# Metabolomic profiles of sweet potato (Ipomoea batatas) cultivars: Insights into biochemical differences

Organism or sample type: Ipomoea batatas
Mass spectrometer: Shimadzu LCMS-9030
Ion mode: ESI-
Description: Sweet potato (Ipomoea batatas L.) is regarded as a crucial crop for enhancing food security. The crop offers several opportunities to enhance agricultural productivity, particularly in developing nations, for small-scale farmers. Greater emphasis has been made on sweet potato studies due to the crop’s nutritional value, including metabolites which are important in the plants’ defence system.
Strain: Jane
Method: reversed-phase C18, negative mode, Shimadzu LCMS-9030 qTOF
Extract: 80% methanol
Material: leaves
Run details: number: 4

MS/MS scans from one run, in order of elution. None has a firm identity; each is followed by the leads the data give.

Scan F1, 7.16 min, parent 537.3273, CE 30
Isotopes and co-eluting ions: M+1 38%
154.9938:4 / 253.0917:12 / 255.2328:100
Tentatively the lipid MGMG 16:0 (C25H48O9, [M+HCOO]-).
Peak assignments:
253.0917: C9H17O8-
255.2328: C16H31O2-

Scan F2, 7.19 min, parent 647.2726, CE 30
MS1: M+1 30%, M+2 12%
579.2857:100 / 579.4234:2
Tentatively the lipid SQMG 18:2 (C27H48O11S, [M-H+HCOONa]-). This ion alone may not settle the call.
Peak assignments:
579.2857: C27H47O11S- (loss of CHNaO2)

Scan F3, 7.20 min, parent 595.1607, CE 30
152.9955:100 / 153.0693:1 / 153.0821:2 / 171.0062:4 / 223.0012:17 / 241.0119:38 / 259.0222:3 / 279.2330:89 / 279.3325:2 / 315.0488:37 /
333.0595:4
Formula candidates: C27H32O13P- 0.76. If right, neutral C27H33O13P, [M-H]-. If C27H32O13P-: fragment formulas: 315.0488 C9H16O10P-, 241.0119 C6H10O8P-, 223.0012 C6H8O7P-, 171.0062 C3H8O6P-, 152.9955 C3H6O5P-. The spectrum may be mixed.

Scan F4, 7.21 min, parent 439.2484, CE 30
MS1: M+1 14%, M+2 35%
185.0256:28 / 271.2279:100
Tentative composition C20H40O8P-. This ion alone may not settle the call.
Peak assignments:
271.2279: C16H31O3-

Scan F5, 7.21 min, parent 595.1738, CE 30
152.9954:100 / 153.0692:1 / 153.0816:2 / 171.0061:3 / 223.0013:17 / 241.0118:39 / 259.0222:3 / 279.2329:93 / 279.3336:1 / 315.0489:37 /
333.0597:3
Formula candidates: C31H32O10P- 0.26. The spectrum may be mixed.

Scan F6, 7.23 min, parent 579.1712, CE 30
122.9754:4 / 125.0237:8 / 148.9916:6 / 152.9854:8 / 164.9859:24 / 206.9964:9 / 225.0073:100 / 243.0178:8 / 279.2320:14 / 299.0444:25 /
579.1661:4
Formula candidates: C31H31O9S- 0.43. The spectrum may be mixed.

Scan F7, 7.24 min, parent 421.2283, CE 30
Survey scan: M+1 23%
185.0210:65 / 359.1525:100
Tentative composition C20H37O7S-. A better scan would help confirm this.
Peak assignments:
359.1525: C17H27O6S- (loss of C3H10O)

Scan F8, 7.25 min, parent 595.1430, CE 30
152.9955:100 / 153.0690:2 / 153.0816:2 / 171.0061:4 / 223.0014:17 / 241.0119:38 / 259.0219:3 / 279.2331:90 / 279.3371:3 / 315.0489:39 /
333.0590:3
Formula candidates: C23H32O16P- 0.46; C24H32ClO15- 0.09. The spectrum may be mixed.

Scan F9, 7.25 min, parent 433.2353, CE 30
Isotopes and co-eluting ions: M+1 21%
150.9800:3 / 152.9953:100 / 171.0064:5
Tentatively the lipid LPA 18:2 (C21H39O7P, [M-H]-). A better scan would help confirm this.
Peak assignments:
152.9953: C3H6O5P-
171.0064: C3H8O6P-

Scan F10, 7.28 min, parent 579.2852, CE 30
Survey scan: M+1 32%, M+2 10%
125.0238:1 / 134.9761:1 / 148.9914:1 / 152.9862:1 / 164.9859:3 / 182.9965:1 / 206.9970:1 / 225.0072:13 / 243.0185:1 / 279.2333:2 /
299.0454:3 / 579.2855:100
Likely the lipid SQMG 18:2 (C27H48O11S, [M-H]-).
Peak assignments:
125.0238: C6H5O3-
134.9761: C3H3O4S-
148.9914: C4H5O4S-
152.9862: C3H5O5S-
164.9859: C4H5O5S-
182.9965: C4H7O6S-
206.9970: C6H7O6S-
225.0072: C6H9O7S-
243.0185: C6H11O8S-
279.2333: C18H31O2-
579.2855: C27H47O11S- (precursor)

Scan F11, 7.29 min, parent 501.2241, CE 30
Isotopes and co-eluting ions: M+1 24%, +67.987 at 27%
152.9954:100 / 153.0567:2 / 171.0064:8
Tentatively the lipid LPA 18:2 (C21H39O7P, [M-H+HCOONa]-). This ion alone may not settle the call.

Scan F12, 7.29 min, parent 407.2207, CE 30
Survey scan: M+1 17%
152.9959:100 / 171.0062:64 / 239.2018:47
Likely the lipid LPA 16:1 (C19H37O7P, [M-H]-).
Peak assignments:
152.9959: C3H6O5P-
171.0062: C3H8O6P-
239.2018: C15H27O2-

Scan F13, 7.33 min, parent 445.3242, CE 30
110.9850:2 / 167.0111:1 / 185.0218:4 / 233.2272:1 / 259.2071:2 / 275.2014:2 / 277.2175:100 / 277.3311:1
Formula candidates: C28H46O2P- 0.10. The spectrum may be mixed.

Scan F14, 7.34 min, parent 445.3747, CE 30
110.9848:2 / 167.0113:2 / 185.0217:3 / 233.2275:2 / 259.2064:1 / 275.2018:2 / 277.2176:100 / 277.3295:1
Reads as multiply charged ion. This ion alone may not settle the call. The spectrum may be mixed.

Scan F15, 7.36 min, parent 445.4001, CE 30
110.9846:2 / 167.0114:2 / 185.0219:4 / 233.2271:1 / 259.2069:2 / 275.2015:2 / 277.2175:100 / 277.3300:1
Reads as multiply charged ion. This ion alone may not settle the call. The spectrum may be mixed.

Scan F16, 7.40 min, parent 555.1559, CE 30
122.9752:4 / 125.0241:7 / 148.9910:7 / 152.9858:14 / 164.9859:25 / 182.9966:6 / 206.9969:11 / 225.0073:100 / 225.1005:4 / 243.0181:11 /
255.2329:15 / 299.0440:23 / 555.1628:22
Formula candidates: C25H31O12S- 0.12. Fragments with one fitting formula: 125.0241 C6H5O3-. The spectrum may be mixed.
